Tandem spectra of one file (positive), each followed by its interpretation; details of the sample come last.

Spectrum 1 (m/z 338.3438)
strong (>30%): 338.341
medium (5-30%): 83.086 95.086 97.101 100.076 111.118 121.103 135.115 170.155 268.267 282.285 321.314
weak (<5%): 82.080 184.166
A weak lead: FA 22:1 amide, C22H43NO, [M+H]+. It comes off at 8.7 min.

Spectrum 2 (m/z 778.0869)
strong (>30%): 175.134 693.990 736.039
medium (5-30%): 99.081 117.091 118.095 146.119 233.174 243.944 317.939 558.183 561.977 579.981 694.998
Neutral losses: C3H6 to 736.039. It comes off at 8.7 min.

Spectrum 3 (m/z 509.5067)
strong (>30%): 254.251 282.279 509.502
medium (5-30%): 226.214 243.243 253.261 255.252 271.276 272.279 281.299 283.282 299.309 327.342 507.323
Best ion formula, uncertain: C32H65N2O2+. This scan alone may not settle the call. Some main peaks are unassigned, so the spectrum may be mixed. It comes off at 8.7 min.

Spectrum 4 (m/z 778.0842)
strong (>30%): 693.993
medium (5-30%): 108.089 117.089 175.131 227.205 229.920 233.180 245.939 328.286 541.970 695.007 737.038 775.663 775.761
No confident match or formula. It comes off at 8.7 min.

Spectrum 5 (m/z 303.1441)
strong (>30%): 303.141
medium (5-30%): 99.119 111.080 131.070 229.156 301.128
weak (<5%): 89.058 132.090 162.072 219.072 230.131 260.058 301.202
Candidate ion formulas, none certain: C15H19N4O3+, score 0.14; C14H23O7+, score 0.08. It comes off at 8.7 min.

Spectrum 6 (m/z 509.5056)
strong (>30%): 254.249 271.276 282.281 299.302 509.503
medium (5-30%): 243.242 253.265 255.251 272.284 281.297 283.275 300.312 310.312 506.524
Best ion formula, uncertain: C32H65N2O2+. This scan alone may not settle the call. It comes off at 8.7 min.

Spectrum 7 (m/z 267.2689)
strong (>30%): 81.070 [C6H9+] 95.085 [C7H11+] 97.100 [C7H13+] 109.103 111.117 [C8H15+] 123.118 137.134 249.257 [C18H33+ (H2O lost)]
medium (5-30%): 83.086 [C6H11+] 135.119 159.122 239.148 242.907 267.267 [C18H35O+ precursor]
Ion formula C18H35O+; adduct and structure open. This scan alone may not settle the call. It comes off at 9.1 min.

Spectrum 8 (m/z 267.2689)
strong (>30%): 81.069 [C6H9+] 83.085 [C6H11+] 95.085 [C7H11+] 98.986 109.101 [C8H13+] 249.254
medium (5-30%): 89.061 97.102 [C7H13+] 111.116 [C8H15+] 125.132 [C9H17+] 133.092 137.129 179.184 267.269 [C18H35O+ precursor]
Best ion formula, uncertain: C18H35O+. This scan alone may not settle the call. It comes off at 9.1 min.

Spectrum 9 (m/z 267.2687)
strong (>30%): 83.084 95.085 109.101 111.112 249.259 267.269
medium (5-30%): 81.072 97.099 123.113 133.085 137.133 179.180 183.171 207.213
Best ion formula, uncertain: C18H35O+. This scan alone may not settle the call. It comes off at 9.1 min.

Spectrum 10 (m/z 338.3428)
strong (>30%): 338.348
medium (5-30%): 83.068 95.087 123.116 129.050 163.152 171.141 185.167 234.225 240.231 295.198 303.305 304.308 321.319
Neutral losses: H2O + NH3 to 303.305. It comes off at 9.2 min.

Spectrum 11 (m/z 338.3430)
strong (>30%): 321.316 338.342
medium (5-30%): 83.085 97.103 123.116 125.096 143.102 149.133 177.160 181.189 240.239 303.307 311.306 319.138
Best ion formula, uncertain: C22H44NO+. It comes off at 9.2 min.

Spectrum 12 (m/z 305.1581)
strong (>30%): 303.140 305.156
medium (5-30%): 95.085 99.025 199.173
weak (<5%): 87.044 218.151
No annotation. It comes off at 9.3 min.

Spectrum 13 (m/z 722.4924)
strong (>30%): 327.080 439.204 [C26H32O4P+] 495.266 [C30H40O4P+] 663.456 [C42H64O4P+ (C2H5NO lost)] 664.457
medium (5-30%): 251.048 383.142 440.208 496.271 551.334 552.334 607.394 608.394 665.463
Best ion formula, uncertain: C44H69NO5P+. It comes off at 9.3 min.

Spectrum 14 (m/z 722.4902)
strong (>30%): 495.267 [C30H40O4P+] 663.453 [C42H64O4P+ (C2H5NO lost)] 664.456
medium (5-30%): 251.049 327.079 383.141 439.205 [C26H32O4P+] 440.208 496.268 551.328 [C34H48O4P+] 552.335 607.394 608.394 665.459
Best ion formula, uncertain: C44H69NO5P+. It comes off at 9.3 min.

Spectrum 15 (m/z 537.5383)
strong (>30%): 281.295 [C18H37N2+] 282.280 [C18H36NO+] 299.305 [C18H39N2O+] 537.536 [C34H69N2O2+ precursor]
medium (5-30%): 283.284
weak (<5%): 254.242 298.353 300.314
[M+H]+ of C34H68N2O2; a weak lead is N-[2-(hexadecanoylamino)ethyl]hexadecanamide, CCCCCCCCCCCCCCCC(=O)NCCNC(=O)CCCCCCCCCCCCCCC or something close to it. It comes off at 9.3 min.
Chance of each structure for C34H68N2O2 [M+H]+: N-[2-(hexadecanoylamino)ethyl]hexadecanamide, CCCCCCCCCCCCCCCC(=O)NCCNC(=O)CCCCCCCCCCCCCCC: 0.67; none of these: 0.33

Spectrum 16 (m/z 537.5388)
strong (>30%): 282.280 [C18H36NO+] 299.306 [C18H39N2O+] 537.536 [C34H69N2O2+ precursor]
medium (5-30%): 254.249 281.296 [C18H37N2+] 283.283 300.311
weak (<5%): 87.044 284.285
[M+H]+ of C34H68N2O2; a weak lead is N-[2-(hexadecanoylamino)ethyl]hexadecanamide, CCCCCCCCCCCCCCCC(=O)NCCNC(=O)CCCCCCCCCCCCCCC or something close to it. Likely class: Fatty Acyls. It comes off at 9.3 min.
Chance of each structure for C34H68N2O2 [M+H]+: N-[2-(hexadecanoylamino)ethyl]hexadecanamide, CCCCCCCCCCCCCCCC(=O)NCCNC(=O)CCCCCCCCCCCCCCC: 0.67; none of these: 0.33

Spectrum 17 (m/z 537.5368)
strong (>30%): 281.295 [C18H37N2+] 282.281 [C18H36NO+] 299.307 537.535 [C34H69N2O2+ precursor]
medium (5-30%): 283.283 300.312
weak (<5%): 327.349 519.528
[M+H]+ of C34H68N2O2; a weak lead is N-[2-(hexadecanoylamino)ethyl]hexadecanamide, CCCCCCCCCCCCCCCC(=O)NCCNC(=O)CCCCCCCCCCCCCCC or something close to it. This scan alone may not settle the call. It comes off at 9.3 min.
Chance of each structure for C34H68N2O2 [M+H]+: N-[2-(hexadecanoylamino)ethyl]hexadecanamide, CCCCCCCCCCCCCCCC(=O)NCCNC(=O)CCCCCCCCCCCCCCC: 0.63; none of these: 0.37

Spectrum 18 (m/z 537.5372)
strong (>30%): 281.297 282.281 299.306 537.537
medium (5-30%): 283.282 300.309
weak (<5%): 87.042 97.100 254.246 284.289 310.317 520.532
Ion formula C34H69N2O2+; adduct and structure open. This scan alone may not settle the call. It comes off at 9.4 min.

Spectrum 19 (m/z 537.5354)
strong (>30%): 281.296 [C18H37N2+] 282.280 [C18H36NO+] 299.306 [C18H39N2O+] 537.535 [C34H69N2O2+ precursor]
medium (5-30%): 283.283 300.312
weak (<5%): 284.285 519.527
[M+H]+ of C34H68N2O2; a weak lead is N-[2-(hexadecanoylamino)ethyl]hexadecanamide, CCCCCCCCCCCCCCCC(=O)NCCNC(=O)CCCCCCCCCCCCCCC or something close to it. Likely class: Fatty Acyls. It comes off at 9.5 min.
Chance of each structure for C34H68N2O2 [M+H]+: N-[2-(hexadecanoylamino)ethyl]hexadecanamide, CCCCCCCCCCCCCCCC(=O)NCCNC(=O)CCCCCCCCCCCCCCC: 0.68; none of these: 0.32

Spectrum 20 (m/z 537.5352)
strong (>30%): 281.297 [C18H37N2+] 282.281 [C18H36NO+] 299.306 [C18H39N2O+] 537.535 [C34H69N2O2+ precursor]
medium (5-30%): 283.283 300.310
weak (<5%): 519.526
[M+H]+ of C34H68N2O2; a weak lead is N-[2-(hexadecanoylamino)ethyl]hexadecanamide, CCCCCCCCCCCCCCCC(=O)NCCNC(=O)CCCCCCCCCCCCCCC or something close to it. It comes off at 9.5 min.
Chance of each structure for C34H68N2O2 [M+H]+: N-[2-(hexadecanoylamino)ethyl]hexadecanamide, CCCCCCCCCCCCCCCC(=O)NCCNC(=O)CCCCCCCCCCCCCCC: 0.68; none of these: 0.32

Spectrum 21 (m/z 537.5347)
strong (>30%): 281.297 282.280 [C18H36NO+] 299.306 [C18H39N2O+] 537.535 [C34H69N2O2+ precursor]
medium (5-30%): 283.284 300.309
weak (<5%): 327.342 519.522
[M+H]+ of C34H68N2O2; a weak lead is N-[2-(hexadecanoylamino)ethyl]hexadecanamide, CCCCCCCCCCCCCCCC(=O)NCCNC(=O)CCCCCCCCCCCCCCC or something close to it. It comes off at 9.5 min.
Chance of each structure for C34H68N2O2 [M+H]+: N-[2-(hexadecanoylamino)ethyl]hexadecanamide, CCCCCCCCCCCCCCCC(=O)NCCNC(=O)CCCCCCCCCCCCCCC: 0.68; none of these: 0.32

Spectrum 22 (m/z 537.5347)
strong (>30%): 281.296 [C18H37N2+] 282.279 [C18H36NO+] 299.306 [C18H39N2O+] 537.535 [C34H69N2O2+ precursor]
medium (5-30%): 283.283 300.309
weak (<5%): 271.271
[M+H]+ of C34H68N2O2; a weak lead is N-[2-(hexadecanoylamino)ethyl]hexadecanamide, CCCCCCCCCCCCCCCC(=O)NCCNC(=O)CCCCCCCCCCCCCCC or something close to it. Likely class: Fatty Acyls. It comes off at 9.5 min.
Chance of each structure for C34H68N2O2 [M+H]+: N-[2-(hexadecanoylamino)ethyl]hexadecanamide, CCCCCCCCCCCCCCCC(=O)NCCNC(=O)CCCCCCCCCCCCCCC: 0.68; none of these: 0.32

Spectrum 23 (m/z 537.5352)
strong (>30%): 281.296 [C18H37N2+] 282.280 [C18H36NO+] 299.306 [C18H39N2O+] 537.536 [C34H69N2O2+ precursor]
medium (5-30%): 283.283 300.309
weak (<5%): 254.249 310.312
[M+H]+ of C34H68N2O2; a weak lead is N-[2-(hexadecanoylamino)ethyl]hexadecanamide, CCCCCCCCCCCCCCCC(=O)NCCNC(=O)CCCCCCCCCCCCCCC or something close to it. Likely class: Fatty Acyls. It comes off at 9.5 min.
Chance of each structure for C34H68N2O2 [M+H]+: N-[2-(hexadecanoylamino)ethyl]hexadecanamide, CCCCCCCCCCCCCCCC(=O)NCCNC(=O)CCCCCCCCCCCCCCC: 0.68; none of these: 0.32

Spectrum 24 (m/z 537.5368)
strong (>30%): 281.296 [C18H37N2+] 282.281 [C18H36NO+] 299.307 [C18H39N2O+] 537.535 [C34H69N2O2+ precursor]
medium (5-30%): 283.283 300.309
weak (<5%): 284.288
[M+H]+ of C34H68N2O2; a weak lead is N-[2-(hexadecanoylamino)ethyl]hexadecanamide, CCCCCCCCCCCCCCCC(=O)NCCNC(=O)CCCCCCCCCCCCCCC or something close to it. It comes off at 9.5 min.
Chance of each structure for C34H68N2O2 [M+H]+: N-[2-(hexadecanoylamino)ethyl]hexadecanamide, CCCCCCCCCCCCCCCC(=O)NCCNC(=O)CCCCCCCCCCCCCCC: 0.68; none of these: 0.32

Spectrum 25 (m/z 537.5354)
strong (>30%): 281.296 [C18H37N2+] 282.281 [C18H36NO+] 299.307 [C18H39N2O+] 537.535 [C34H69N2O2+ precursor]
medium (5-30%): 283.282 300.310
weak (<5%): 284.287 519.523
[M+H]+ of C34H68N2O2; a weak lead is N-[2-(hexadecanoylamino)ethyl]hexadecanamide, CCCCCCCCCCCCCCCC(=O)NCCNC(=O)CCCCCCCCCCCCCCC or something close to it. Likely class: Fatty Acyls. It comes off at 9.5 min.
Chance of each structure for C34H68N2O2 [M+H]+: N-[2-(hexadecanoylamino)ethyl]hexadecanamide, CCCCCCCCCCCCCCCC(=O)NCCNC(=O)CCCCCCCCCCCCCCC: 0.68; none of these: 0.32

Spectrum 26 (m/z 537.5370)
strong (>30%): 281.297 [C18H37N2+] 282.279 [C18H36NO+] 299.307 [C18H39N2O+] 537.538 [C34H69N2O2+ precursor]
medium (5-30%): 283.283 300.310
weak (<5%): 520.532
[M+H]+ of C34H68N2O2; a weak lead is N-[2-(hexadecanoylamino)ethyl]hexadecanamide, CCCCCCCCCCCCCCCC(=O)NCCNC(=O)CCCCCCCCCCCCCCC or something close to it. Likely class: Fatty Acyls. It comes off at 9.5 min.
Chance of each structure for C34H68N2O2 [M+H]+: N-[2-(hexadecanoylamino)ethyl]hexadecanamide, CCCCCCCCCCCCCCCC(=O)NCCNC(=O)CCCCCCCCCCCCCCC: 0.68; none of these: 0.32

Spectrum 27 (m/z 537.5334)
strong (>30%): 282.279 [C18H36NO+] 299.307 [C18H39N2O+] 537.536 [C34H69N2O2+ precursor]
medium (5-30%): 281.296 [C18H37N2+] 283.283 300.311
weak (<5%): 87.045 271.271 282.155 519.522 [C34H67N2O+ (H2O lost)]
[M+H]+ of C34H68N2O2; a weak lead is N-[2-(hexadecanoylamino)ethyl]hexadecanamide, CCCCCCCCCCCCCCCC(=O)NCCNC(=O)CCCCCCCCCCCCCCC or something close to it. Likely class: Fatty Acyls. It comes off at 9.5 min.
Chance of each structure for C34H68N2O2 [M+H]+: N-[2-(hexadecanoylamino)ethyl]hexadecanamide, CCCCCCCCCCCCCCCC(=O)NCCNC(=O)CCCCCCCCCCCCCCC: 0.68; none of these: 0.32

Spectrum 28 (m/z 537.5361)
strong (>30%): 282.280 [C18H36NO+] 299.306 [C18H39N2O+] 537.533 [C34H69N2O2+ precursor]
medium (5-30%): 281.296 [C18H37N2+] 283.281
weak (<5%): 284.283 300.306 520.530
[M+H]+ of C34H68N2O2; a weak lead is N-[2-(hexadecanoylamino)ethyl]hexadecanamide, CCCCCCCCCCCCCCCC(=O)NCCNC(=O)CCCCCCCCCCCCCCC or something close to it. Likely class: Fatty Acyls. It comes off at 9.6 min.
Chance of each structure for C34H68N2O2 [M+H]+: N-[2-(hexadecanoylamino)ethyl]hexadecanamide, CCCCCCCCCCCCCCCC(=O)NCCNC(=O)CCCCCCCCCCCCCCC: 0.68; none of these: 0.32

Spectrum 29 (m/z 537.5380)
strong (>30%): 282.280 [C18H36NO+] 299.306 [C18H39N2O+] 537.535 [C34H69N2O2+ precursor]
medium (5-30%): 281.297 283.289 300.310
weak (<5%): 281.755 284.287 327.342 519.523
[M+H]+ of C34H68N2O2; a weak lead is N-[2-(hexadecanoylamino)ethyl]hexadecanamide, CCCCCCCCCCCCCCCC(=O)NCCNC(=O)CCCCCCCCCCCCCCC or something close to it. Likely class: Fatty Acyls. This scan alone may not settle the call. It comes off at 9.6 min.
Chance of each structure for C34H68N2O2 [M+H]+: N-[2-(hexadecanoylamino)ethyl]hexadecanamide, CCCCCCCCCCCCCCCC(=O)NCCNC(=O)CCCCCCCCCCCCCCC: 0.58; none of these: 0.42

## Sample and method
Instrument: maXis
Study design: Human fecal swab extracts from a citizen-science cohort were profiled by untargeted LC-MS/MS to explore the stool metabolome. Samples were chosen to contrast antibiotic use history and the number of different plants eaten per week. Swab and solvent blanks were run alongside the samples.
Run type: blank
Project: AMG 500 09202016
